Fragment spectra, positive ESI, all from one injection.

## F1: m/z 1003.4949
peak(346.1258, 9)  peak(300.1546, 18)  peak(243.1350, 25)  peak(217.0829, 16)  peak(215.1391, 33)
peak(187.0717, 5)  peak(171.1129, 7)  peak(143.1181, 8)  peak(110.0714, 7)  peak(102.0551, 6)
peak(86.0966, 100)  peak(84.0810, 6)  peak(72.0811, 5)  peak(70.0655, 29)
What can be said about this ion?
Tentative composition C42H71N10O18+. Confidence 0.57. tR 2.9 min.
Fragment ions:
- 70.0655 C4H8N+
- 72.0811 C4H10N+
- 84.0810 C5H10N+
- 86.0966 C5H12N+
- 102.0551 C4H8NO2+
- 110.0714 C5H8N3+
- 143.1181 C7H15N2O+
- 171.1129 C8H15N2O2+
- 187.0717 C7H11N2O4+
- 215.1391 C10H19N2O3+

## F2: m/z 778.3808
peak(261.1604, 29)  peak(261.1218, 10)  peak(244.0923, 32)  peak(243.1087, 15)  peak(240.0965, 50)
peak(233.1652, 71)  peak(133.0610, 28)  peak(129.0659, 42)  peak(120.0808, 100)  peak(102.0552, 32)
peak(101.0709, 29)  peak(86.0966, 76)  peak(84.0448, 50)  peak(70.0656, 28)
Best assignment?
Fragments with one fitting formula: 129.0659 C5H9N2O2+, 120.0808 C8H10N+, 102.0552 C4H8NO2+, 101.0709 C4H9N2O+, 86.0966 C5H12N+, 84.0448 C4H6NO+, 70.0656 C4H8N+. Commonly read as 120.0808 (phenylalanine immonium), 86.0966 (leucine or isoleucine immonium), 84.0448 (glutamate or glutamine fragment), though other structures fit. Formula: undetermined. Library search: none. tR 2.0 min.

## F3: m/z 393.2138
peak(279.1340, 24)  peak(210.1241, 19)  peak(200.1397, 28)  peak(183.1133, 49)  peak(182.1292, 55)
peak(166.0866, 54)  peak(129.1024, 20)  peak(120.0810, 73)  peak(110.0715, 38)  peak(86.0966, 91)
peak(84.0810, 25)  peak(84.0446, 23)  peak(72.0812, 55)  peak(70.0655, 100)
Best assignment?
Tentatively Leu-Phe-Asn, CC(C)CC(N)C(=O)NC(Cc1ccccc1)C(=O)NC(CC(N)=O)C(=O)O or a related isomer (C19H28N4O5, [M+H]+). Likely class: Polypeptides. Confidence 0.52. tR 2.2 min.
Fragment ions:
- 70.0655 C4H8N+
- 72.0812 C4H10N+
- 84.0446 C4H6NO+
- 84.0810 C5H10N+
- 86.0966 C5H12N+
- 110.0715 C5H8N3+
- 120.0810 C8H10N+
- 166.0866 C9H12NO2+
- 182.1292 C9H16N3O+
- 183.1133 C9H15N2O2+
- 200.1397 C9H18N3O2+
- 210.1241 C10H16N3O2+
- 279.1340 C14H19N2O4+

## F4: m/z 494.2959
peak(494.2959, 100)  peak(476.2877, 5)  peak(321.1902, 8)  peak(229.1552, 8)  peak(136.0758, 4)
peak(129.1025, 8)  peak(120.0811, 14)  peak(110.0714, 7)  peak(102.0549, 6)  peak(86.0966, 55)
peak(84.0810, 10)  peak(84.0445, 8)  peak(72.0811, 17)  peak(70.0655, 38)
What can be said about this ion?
Tentative composition C22H41N5NaO6+. This ion alone may not settle the call. Confidence 0.69. tR 3.5 min.
Fragment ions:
- 70.0655 C4H8N+
- 72.0811 C4H10N+
- 84.0445 C4H6NO+
- 84.0810 C5H10N+
- 86.0966 C5H12N+
- 102.0549 C4H8NO2+
- 110.0714 C5H8N3+
- 120.0811 C8H10N+
- 136.0758 C8H10NO+
- 229.1552 C11H21N2O3+
- 321.1902 C14H26N4NaO3+
- 494.2959 C22H41N5NaO6+ precursor

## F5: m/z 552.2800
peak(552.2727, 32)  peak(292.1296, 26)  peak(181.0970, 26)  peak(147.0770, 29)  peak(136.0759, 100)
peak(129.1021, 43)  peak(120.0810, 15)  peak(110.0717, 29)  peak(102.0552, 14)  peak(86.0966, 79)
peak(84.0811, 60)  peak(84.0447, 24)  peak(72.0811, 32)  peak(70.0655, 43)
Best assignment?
Fragments with one fitting formula: 147.0770 C5H11N2O3+, 136.0759 C8H10NO+, 120.0810 C8H10N+, 110.0717 C5H8N3+, 102.0552 C4H8NO2+, 86.0966 C5H12N+, 84.0811 C5H10N+, 84.0447 C4H6NO+, 72.0811 C4H10N+, 70.0655 C4H8N+. Commonly read as 136.0759 (tyrosine immonium), 110.0717 (histidine immonium), 86.0966 (leucine or isoleucine immonium), though other structures fit. Formula: undetermined. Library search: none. tR 1.8 min.

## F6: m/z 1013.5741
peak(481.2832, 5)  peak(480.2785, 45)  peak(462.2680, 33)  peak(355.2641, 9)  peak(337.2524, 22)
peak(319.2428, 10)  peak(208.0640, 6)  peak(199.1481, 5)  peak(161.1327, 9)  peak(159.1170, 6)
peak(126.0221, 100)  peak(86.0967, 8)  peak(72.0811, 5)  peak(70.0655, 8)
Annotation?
Fragments with one fitting formula: 161.1327 C12H17+, 159.1170 C12H15+, 86.0967 C5H12N+, 72.0811 C4H10N+, 70.0655 C4H8N+. Formula: undetermined. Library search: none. tR 3.7 min.

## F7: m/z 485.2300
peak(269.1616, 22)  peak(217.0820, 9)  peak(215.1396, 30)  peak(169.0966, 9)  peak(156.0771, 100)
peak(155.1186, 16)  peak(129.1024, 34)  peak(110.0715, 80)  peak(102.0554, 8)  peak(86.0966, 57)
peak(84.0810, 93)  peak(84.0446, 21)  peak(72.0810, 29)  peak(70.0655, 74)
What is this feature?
Fragments with one fitting formula: 156.0771 C6H10N3O2+, 155.1186 C8H15N2O+, 110.0715 C5H8N3+, 102.0554 C4H8NO2+, 86.0966 C5H12N+, 84.0810 C5H10N+, 84.0446 C4H6NO+, 72.0810 C4H10N+, 70.0655 C4H8N+. Commonly read as 110.0715 (histidine immonium), 86.0966 (leucine or isoleucine immonium), 84.0810 (lysine or pipecolate immonium), though other structures fit. Formula: undetermined. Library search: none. tR 1.7 min.

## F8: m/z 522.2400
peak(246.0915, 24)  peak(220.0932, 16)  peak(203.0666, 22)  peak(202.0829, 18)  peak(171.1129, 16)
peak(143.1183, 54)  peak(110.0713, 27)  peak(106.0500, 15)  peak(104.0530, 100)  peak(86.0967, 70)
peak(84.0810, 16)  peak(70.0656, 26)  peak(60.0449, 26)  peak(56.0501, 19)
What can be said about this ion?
Fragments with one fitting formula: 171.1129 C8H15N2O2+, 143.1183 C7H15N2O+, 110.0713 C5H8N3+, 106.0500 C3H8NO3+, 86.0967 C5H12N+, 84.0810 C5H10N+, 70.0656 C4H8N+, 60.0449 C2H6NO+, 56.0501 C3H6N+. Commonly read as 110.0713 (histidine immonium), 86.0967 (leucine or isoleucine immonium), 84.0810 (lysine or pipecolate immonium), though other structures fit. Formula: undetermined. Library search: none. tR 1.4 min.

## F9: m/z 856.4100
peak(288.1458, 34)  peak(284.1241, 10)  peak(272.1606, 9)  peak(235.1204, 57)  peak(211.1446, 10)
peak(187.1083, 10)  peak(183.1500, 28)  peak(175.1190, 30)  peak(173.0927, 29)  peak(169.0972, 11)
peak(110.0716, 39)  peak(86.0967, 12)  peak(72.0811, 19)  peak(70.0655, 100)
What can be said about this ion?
Fragments with one fitting formula: 173.0927 C7H13N2O3+, 169.0972 C8H13N2O2+, 110.0716 C5H8N3+, 86.0967 C5H12N+, 72.0811 C4H10N+, 70.0655 C4H8N+. Commonly read as 110.0716 (histidine immonium), 70.0655 (proline immonium), though other structures fit. Formula: undetermined. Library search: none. tR 2.1 min.

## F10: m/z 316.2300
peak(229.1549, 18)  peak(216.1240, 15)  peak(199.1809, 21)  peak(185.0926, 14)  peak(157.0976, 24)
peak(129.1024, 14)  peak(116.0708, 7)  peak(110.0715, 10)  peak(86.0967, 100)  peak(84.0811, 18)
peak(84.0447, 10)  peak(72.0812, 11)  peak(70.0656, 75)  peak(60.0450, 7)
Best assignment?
Fragments with one fitting formula: 116.0708 C5H10NO2+, 110.0715 C5H8N3+, 86.0967 C5H12N+, 84.0811 C5H10N+, 84.0447 C4H6NO+, 72.0812 C4H10N+, 70.0656 C4H8N+, 60.0450 C2H6NO+. Commonly read as 86.0967 (leucine or isoleucine immonium), 84.0811 (lysine or pipecolate immonium), 70.0656 (proline immonium), though other structures fit. Formula: undetermined. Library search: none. tR 1.1 min.

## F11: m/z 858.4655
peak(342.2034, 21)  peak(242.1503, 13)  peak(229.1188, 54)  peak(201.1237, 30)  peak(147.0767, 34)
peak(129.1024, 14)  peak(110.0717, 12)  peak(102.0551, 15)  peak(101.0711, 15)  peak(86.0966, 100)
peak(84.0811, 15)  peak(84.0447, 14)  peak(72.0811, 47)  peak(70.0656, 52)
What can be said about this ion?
Fragments with one fitting formula: 147.0767 C5H11N2O3+, 110.0717 C5H8N3+, 102.0551 C4H8NO2+, 101.0711 C4H9N2O+, 86.0966 C5H12N+, 84.0811 C5H10N+, 84.0447 C4H6NO+, 72.0811 C4H10N+, 70.0656 C4H8N+. Commonly read as 86.0966 (leucine or isoleucine immonium), 84.0811 (lysine or pipecolate immonium), 70.0656 (proline immonium), though other structures fit. Formula: undetermined. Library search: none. tR 2.7 min.

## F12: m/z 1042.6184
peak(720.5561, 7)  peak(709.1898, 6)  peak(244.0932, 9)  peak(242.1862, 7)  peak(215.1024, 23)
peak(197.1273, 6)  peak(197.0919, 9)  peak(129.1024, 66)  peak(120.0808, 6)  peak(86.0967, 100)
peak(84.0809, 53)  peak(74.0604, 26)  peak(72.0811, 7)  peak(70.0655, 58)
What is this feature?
Fragments with one fitting formula: 120.0808 C8H10N+, 86.0967 C5H12N+, 84.0809 C5H10N+, 74.0604 C3H8NO+, 72.0811 C4H10N+, 70.0655 C4H8N+. Commonly read as 86.0967 (leucine or isoleucine immonium), 84.0809 (lysine or pipecolate immonium), 70.0655 (proline immonium), though other structures fit. Formula: undetermined. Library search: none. tR 3.5 min.

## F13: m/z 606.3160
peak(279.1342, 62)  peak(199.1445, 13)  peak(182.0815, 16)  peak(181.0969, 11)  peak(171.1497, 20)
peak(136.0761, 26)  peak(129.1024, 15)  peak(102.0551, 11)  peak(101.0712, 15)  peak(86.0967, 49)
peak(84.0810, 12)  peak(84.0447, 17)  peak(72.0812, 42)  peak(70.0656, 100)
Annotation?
Tentative composition C29H44N5O9+. Confidence 0.69. tR 2.3 min.
Chance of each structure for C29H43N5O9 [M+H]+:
- 0.11 CC(C)C(N)C(=O)NC(C(=O)NC(CCC(=O)O)C(=O)N1CCCC1C(=O)NC(Cc1ccc(O)cc1)C(=O)O)C(C)C (in silico)
- 0.89 other
Fragment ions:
- 70.0656 C4H8N+
- 72.0812 C4H10N+
- 84.0447 C4H6NO+
- 84.0810 C5H10N+
- 86.0967 C5H12N+
- 101.0712 C4H9N2O+
- 102.0551 C4H8NO2+
- 136.0761 C8H10NO+
- 171.1497 C9H19N2O+
- 181.0969 C9H13N2O2+
- 182.0815 C9H12NO3+
- 199.1445 C10H19N2O2+
- 279.1342 C14H19N2O4+

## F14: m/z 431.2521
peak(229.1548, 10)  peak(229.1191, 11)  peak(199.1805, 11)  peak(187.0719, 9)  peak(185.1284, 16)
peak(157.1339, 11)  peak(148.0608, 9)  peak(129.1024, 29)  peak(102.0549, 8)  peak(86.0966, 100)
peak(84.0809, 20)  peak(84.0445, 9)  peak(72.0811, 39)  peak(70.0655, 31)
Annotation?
Ion C19H35N4O7+, likely [M+H]+ of C19H34N4O7; structure open. Confidence 0.87. tR 1.6 min.
Fragment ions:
- 70.0655 C4H8N+
- 72.0811 C4H10N+
- 84.0445 C4H6NO+
- 84.0809 C5H10N+
- 86.0966 C5H12N+
- 102.0549 C4H8NO2+
- 148.0608 C5H10NO4+
- 157.1339 C8H17N2O+
- 185.1284 C9H17N2O2+
- 187.0719 C7H11N2O4+
- 199.1805 C11H23N2O+
- 229.1191 C10H17N2O4+
- 229.1548 C11H21N2O3+

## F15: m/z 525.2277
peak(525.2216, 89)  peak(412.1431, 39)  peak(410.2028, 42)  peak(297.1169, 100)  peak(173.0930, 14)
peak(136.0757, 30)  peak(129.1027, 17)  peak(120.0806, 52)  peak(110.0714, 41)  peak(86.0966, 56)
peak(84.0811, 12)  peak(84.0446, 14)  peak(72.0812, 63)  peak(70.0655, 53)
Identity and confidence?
Fragments with one fitting formula: 136.0757 C8H10NO+, 120.0806 C8H10N+, 110.0714 C5H8N3+, 86.0966 C5H12N+, 84.0811 C5H10N+, 84.0446 C4H6NO+, 72.0812 C4H10N+, 70.0655 C4H8N+. Commonly read as 136.0757 (tyrosine immonium), 120.0806 (phenylalanine immonium), 110.0714 (histidine immonium), though other structures fit. Formula: undetermined. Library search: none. tR 1.0 min.

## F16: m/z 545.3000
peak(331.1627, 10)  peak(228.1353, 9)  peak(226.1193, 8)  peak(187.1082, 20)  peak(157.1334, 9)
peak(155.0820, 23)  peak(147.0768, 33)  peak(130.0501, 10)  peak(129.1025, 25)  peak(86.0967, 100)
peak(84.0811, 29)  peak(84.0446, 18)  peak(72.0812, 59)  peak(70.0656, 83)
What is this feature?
Fragments with one fitting formula: 155.0820 C7H11N2O2+, 147.0768 C5H11N2O3+, 130.0501 C5H8NO3+, 86.0967 C5H12N+, 84.0811 C5H10N+, 84.0446 C4H6NO+, 72.0812 C4H10N+, 70.0656 C4H8N+. Commonly read as 86.0967 (leucine or isoleucine immonium), 84.0811 (lysine or pipecolate immonium), 84.0446 (glutamate or glutamine fragment), though other structures fit. Formula candidates: C25H45N4O7S+ (score 0.16, explains 100%). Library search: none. tR 1.0 min.

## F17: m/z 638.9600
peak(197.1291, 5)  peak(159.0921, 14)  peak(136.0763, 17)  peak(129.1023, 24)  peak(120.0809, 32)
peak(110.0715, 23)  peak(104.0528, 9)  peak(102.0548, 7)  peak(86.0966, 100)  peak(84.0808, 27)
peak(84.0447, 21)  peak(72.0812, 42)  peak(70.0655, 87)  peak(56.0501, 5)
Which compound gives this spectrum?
Fragments with one fitting formula: 159.0921 C10H11N2+, 136.0763 C8H10NO+, 120.0809 C8H10N+, 110.0715 C5H8N3+, 102.0548 C4H8NO2+, 86.0966 C5H12N+, 84.0808 C5H10N+, 84.0447 C4H6NO+, 72.0812 C4H10N+, 70.0655 C4H8N+. Commonly read as 136.0763 (tyrosine immonium), 120.0809 (phenylalanine immonium), 110.0715 (histidine immonium), though other structures fit. Formula: undetermined. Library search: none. tR 4.0 min.

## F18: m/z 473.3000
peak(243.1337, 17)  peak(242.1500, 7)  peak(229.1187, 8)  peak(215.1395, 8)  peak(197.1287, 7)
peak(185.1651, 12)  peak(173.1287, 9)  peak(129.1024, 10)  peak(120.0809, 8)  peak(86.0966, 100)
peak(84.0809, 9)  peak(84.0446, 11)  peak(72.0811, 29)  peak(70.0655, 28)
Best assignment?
Tentative composition C22H41N4O7+. Confidence 0.76. tR 2.9 min.
Fragment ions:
- 70.0655 C4H8N+
- 72.0811 C4H10N+
- 84.0446 C4H6NO+
- 84.0809 C5H10N+
- 86.0966 C5H12N+
- 120.0809 C8H10N+
- 173.1287 C8H17N2O2+
- 185.1651 C10H21N2O+
- 197.1287 C10H17N2O2+
- 215.1395 C10H19N2O3+
- 229.1187 C10H17N2O4+
- 242.1500 C11H20N3O3+
- 243.1337 C11H19N2O4+

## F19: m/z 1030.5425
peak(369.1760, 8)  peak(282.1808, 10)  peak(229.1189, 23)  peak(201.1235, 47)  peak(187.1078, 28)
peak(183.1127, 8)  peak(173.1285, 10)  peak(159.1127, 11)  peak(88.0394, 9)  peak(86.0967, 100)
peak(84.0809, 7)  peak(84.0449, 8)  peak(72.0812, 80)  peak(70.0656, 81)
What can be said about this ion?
Fragments with one fitting formula: 173.1285 C8H17N2O2+, 159.1127 C7H15N2O2+, 88.0394 C3H6NO2+, 86.0967 C5H12N+, 84.0809 C5H10N+, 84.0449 C4H6NO+, 72.0812 C4H10N+, 70.0656 C4H8N+. Commonly read as 86.0967 (leucine or isoleucine immonium), 70.0656 (proline immonium), though other structures fit. Formula: undetermined. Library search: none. tR 3.3 min.

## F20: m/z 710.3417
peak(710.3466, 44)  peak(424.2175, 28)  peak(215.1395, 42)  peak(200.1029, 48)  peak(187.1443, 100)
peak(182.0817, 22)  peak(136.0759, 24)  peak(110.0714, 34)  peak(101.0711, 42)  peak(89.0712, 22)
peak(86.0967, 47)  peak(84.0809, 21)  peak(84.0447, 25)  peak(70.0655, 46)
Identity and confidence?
Fragments with one fitting formula: 136.0759 C8H10NO+, 110.0714 C5H8N3+, 101.0711 C4H9N2O+, 89.0712 C3H9N2O+, 86.0967 C5H12N+, 84.0809 C5H10N+, 84.0447 C4H6NO+, 70.0655 C4H8N+. Commonly read as 136.0759 (tyrosine immonium), 110.0714 (histidine immonium), 86.0967 (leucine or isoleucine immonium), though other structures fit. Formula: undetermined. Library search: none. tR 2.2 min.

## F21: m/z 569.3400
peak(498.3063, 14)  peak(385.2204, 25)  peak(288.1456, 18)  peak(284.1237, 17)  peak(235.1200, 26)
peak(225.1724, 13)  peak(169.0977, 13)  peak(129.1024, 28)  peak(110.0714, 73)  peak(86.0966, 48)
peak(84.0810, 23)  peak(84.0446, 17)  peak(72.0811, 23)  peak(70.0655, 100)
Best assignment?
Tentative composition C25H45N8O7+. This ion alone may not settle the call. Confidence 0.74. tR 2.3 min.
Fragment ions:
- 70.0655 C4H8N+
- 72.0811 C4H10N+
- 84.0446 C4H6NO+
- 84.0810 C5H10N+
- 86.0966 C5H12N+
- 110.0714 C5H8N3+
- 169.0977 C8H13N2O2+
- 235.1200 C11H15N4O2+
- 284.1237 C12H18N3O5+
- 385.2204 C16H29N6O5+

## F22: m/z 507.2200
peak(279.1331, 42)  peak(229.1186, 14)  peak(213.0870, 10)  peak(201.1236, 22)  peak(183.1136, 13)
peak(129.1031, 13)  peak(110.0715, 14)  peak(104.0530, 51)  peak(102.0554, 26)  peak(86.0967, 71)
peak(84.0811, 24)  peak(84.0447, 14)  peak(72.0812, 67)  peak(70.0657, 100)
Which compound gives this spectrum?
Neutral losses: C12H20O10 to 183.1136. Fragments with one fitting formula: 110.0715 C5H8N3+, 102.0554 C4H8NO2+, 86.0967 C5H12N+, 84.0811 C5H10N+, 84.0447 C4H6NO+, 72.0812 C4H10N+, 70.0657 C4H8N+. Commonly read as 86.0967 (leucine or isoleucine immonium), 84.0811 (lysine or pipecolate immonium), 70.0657 (proline immonium), though other structures fit. Formula: undetermined. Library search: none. tR 1.5 min.

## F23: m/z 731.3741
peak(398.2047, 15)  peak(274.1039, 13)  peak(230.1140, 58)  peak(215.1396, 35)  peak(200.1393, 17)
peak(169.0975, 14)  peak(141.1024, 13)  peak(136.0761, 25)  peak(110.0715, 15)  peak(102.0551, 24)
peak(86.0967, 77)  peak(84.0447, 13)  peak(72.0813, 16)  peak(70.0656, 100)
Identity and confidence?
Fragments with one fitting formula: 169.0975 C8H13N2O2+, 141.1024 C7H13N2O+, 136.0761 C8H10NO+, 110.0715 C5H8N3+, 102.0551 C4H8NO2+, 86.0967 C5H12N+, 84.0447 C4H6NO+, 72.0813 C4H10N+, 70.0656 C4H8N+. Commonly read as 136.0761 (tyrosine immonium), 110.0715 (histidine immonium), 86.0967 (leucine or isoleucine immonium), though other structures fit. Formula: undetermined. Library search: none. tR 2.4 min.

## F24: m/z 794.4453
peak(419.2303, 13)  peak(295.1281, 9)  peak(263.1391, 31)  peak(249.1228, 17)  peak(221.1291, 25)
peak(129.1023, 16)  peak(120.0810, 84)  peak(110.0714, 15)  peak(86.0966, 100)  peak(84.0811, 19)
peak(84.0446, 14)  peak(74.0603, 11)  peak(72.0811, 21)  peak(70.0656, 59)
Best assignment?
Fragments with one fitting formula: 120.0810 C8H10N+, 110.0714 C5H8N3+, 86.0966 C5H12N+, 84.0811 C5H10N+, 84.0446 C4H6NO+, 74.0603 C3H8NO+, 72.0811 C4H10N+, 70.0656 C4H8N+. Commonly read as 120.0810 (phenylalanine immonium), 110.0714 (histidine immonium), 86.0966 (leucine or isoleucine immonium), though other structures fit. Formula: undetermined. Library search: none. tR 4.2 min.

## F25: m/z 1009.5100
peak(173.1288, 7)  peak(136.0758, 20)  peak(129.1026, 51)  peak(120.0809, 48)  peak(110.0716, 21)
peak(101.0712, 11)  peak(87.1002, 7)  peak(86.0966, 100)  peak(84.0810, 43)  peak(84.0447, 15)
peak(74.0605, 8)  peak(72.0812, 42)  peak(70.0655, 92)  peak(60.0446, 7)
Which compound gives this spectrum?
Fragments with one fitting formula: 173.1288 C8H17N2O2+, 136.0758 C8H10NO+, 120.0809 C8H10N+, 110.0716 C5H8N3+, 101.0712 C4H9N2O+, 86.0966 C5H12N+, 84.0810 C5H10N+, 84.0447 C4H6NO+, 74.0605 C3H8NO+, 72.0812 C4H10N+, 70.0655 C4H8N+, 60.0446 C2H6NO+. Commonly read as 136.0758 (tyrosine immonium), 120.0809 (phenylalanine immonium), 110.0716 (histidine immonium), though other structures fit. Formula: undetermined. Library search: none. tR 4.3 min.

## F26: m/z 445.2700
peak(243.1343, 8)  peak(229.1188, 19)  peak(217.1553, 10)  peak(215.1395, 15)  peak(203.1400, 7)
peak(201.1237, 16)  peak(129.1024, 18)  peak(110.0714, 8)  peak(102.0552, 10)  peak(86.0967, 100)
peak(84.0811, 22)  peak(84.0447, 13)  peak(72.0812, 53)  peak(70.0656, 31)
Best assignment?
Formula candidates: C25H37N2O5+ (score 0.76, explains 96%). Assuming C25H37N2O5+: fragments: 243.1343 C11H19N2O4+, 229.1188 C10H17N2O4+, 217.1553 C10H21N2O3+, 215.1395 C10H19N2O3+, 203.1400 C9H19N2O3+, 201.1237 C9H17N2O3+, 102.0552 C4H8NO2+, 86.0967 C5H12N+, 84.0811 C5H10N+, 84.0447 C4H6NO+, 72.0812 C4H10N+, 70.0656 C4H8N+. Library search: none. tR 2.2 min.

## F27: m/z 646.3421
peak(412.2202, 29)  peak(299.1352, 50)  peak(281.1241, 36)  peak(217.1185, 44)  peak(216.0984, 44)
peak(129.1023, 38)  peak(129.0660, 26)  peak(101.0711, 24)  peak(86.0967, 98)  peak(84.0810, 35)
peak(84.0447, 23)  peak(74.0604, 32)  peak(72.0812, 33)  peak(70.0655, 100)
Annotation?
Tentative composition C27H48N7O11+. Confidence 0.58. tR 2.1 min.
Fragment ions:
- 70.0655 C4H8N+
- 72.0812 C4H10N+
- 74.0604 C3H8NO+
- 84.0447 C4H6NO+
- 84.0810 C5H10N+
- 86.0967 C5H12N+
- 101.0711 C4H9N2O+
- 129.0660 C5H9N2O2+
- 216.0984 C8H14N3O4+
- 217.1185 C9H17N2O4+
- 412.2202 C18H30N5O6+

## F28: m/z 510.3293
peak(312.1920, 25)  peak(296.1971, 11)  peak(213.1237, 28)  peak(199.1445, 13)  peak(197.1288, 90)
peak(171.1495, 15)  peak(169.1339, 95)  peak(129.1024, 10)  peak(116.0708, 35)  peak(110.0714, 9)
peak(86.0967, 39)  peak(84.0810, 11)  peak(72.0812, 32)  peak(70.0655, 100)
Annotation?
[M+H]+ of C25H43N5O6; probably CC(C)C(N)C(=O)NC(C(=O)N1CCCC1C(=O)NC(C(=O)N1CCCC1C(=O)O)C(C)C)C(C)C or a near isomer. Likely class: Polypeptides. Confidence 0.71. tR 2.6 min.
Chance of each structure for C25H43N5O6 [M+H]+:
- 0.71 CC(C)C(N)C(=O)NC(C(=O)N1CCCC1C(=O)NC(C(=O)N1CCCC1C(=O)O)C(C)C)C(C)C
- 0.29 other
Fragment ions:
- 70.0655 C4H8N+
- 72.0812 C4H10N+
- 84.0810 C5H10N+
- 86.0967 C5H12N+
- 110.0714 C5H8N3+
- 116.0708 C5H10NO2+
- 169.1339 C9H17N2O+
- 171.1495 C9H19N2O+
- 197.1288 C10H17N2O2+
- 199.1445 C10H19N2O2+
- 213.1237 C10H17N2O3+
- 296.1971 C15H26N3O3+
- 312.1920 C15H26N3O4+

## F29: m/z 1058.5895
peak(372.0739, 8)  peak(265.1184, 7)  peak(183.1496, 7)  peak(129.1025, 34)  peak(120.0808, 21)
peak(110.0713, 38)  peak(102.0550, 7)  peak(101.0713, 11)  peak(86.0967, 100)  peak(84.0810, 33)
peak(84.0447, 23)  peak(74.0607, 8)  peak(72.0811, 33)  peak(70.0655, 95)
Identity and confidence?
Fragments with one fitting formula: 120.0808 C8H10N+, 110.0713 C5H8N3+, 102.0550 C4H8NO2+, 101.0713 C4H9N2O+, 86.0967 C5H12N+, 84.0810 C5H10N+, 84.0447 C4H6NO+, 74.0607 C3H8NO+, 72.0811 C4H10N+, 70.0655 C4H8N+. Commonly read as 120.0808 (phenylalanine immonium), 110.0713 (histidine immonium), 86.0967 (leucine or isoleucine immonium), though other structures fit. Formula: undetermined. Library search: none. tR 3.9 min.

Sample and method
Species: Mus musculus
Mass spectrometer: Q Exactive
Preparation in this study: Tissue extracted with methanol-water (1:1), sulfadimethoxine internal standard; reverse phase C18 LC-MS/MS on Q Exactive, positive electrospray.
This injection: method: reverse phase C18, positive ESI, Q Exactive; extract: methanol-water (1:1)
Data set: ABX 3D Mouse Plates 1-16
